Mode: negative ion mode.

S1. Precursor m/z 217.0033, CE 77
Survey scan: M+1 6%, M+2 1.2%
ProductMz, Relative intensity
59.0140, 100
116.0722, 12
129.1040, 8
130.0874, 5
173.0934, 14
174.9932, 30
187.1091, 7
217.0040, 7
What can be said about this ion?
Mass differences fit C2H2O to 174.9932. Ranked ion formulas (unconfirmed): C4H11O6P2-, score 0.09. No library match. Observed at 6.6 min.

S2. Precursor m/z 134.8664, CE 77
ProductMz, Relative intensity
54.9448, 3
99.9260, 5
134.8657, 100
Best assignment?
Reads as inorganic or metal-containing ion. This scan alone may not settle the call. The spectrum may be mixed. Observed at 6.6 min.

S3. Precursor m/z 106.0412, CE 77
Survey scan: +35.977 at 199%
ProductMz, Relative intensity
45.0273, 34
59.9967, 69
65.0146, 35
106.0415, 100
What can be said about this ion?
Best ion formula, uncertain: C5H4N3-. Observed at 6.6 min.

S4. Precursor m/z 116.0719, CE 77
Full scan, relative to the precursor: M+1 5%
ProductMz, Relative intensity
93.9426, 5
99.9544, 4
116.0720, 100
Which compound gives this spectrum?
Ion formula C5H10NO2-; adduct and structure open. This scan alone may not settle the call. Observed at 6.6 min.

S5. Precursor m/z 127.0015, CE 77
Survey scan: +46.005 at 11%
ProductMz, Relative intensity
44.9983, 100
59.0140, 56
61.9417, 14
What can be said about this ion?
Reads as salt cluster ion (C3H4O4Na-). Observed at 6.6 min.

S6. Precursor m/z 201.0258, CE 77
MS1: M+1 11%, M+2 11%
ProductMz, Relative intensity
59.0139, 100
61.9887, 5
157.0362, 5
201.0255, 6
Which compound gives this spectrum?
Ranked ion formulas (unconfirmed): C5H13O4S2-, score 0.09. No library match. Observed at 6.7 min.

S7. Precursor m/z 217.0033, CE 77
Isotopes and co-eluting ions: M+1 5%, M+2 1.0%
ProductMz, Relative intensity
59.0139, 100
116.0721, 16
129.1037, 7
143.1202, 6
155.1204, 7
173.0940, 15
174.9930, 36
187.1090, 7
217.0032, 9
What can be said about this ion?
Mass differences fit C2H2O to 174.9930. Ranked ion formulas (unconfirmed): C4H11O6P2-, score 0.14. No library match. Observed at 6.7 min.

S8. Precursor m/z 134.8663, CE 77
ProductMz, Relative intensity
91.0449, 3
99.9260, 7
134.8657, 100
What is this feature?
Reads as inorganic or metal-containing ion. This scan alone may not settle the call. The spectrum may be mixed. Observed at 6.7 min.

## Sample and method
Organism or sample type: Escherichia coli
Mass spectrometer: Thermo Orbitrap Exploris 240
Sample: dose: 4x MIC; strain: clinical isolate; material: bacterial cell pellet; time: 4 h
Data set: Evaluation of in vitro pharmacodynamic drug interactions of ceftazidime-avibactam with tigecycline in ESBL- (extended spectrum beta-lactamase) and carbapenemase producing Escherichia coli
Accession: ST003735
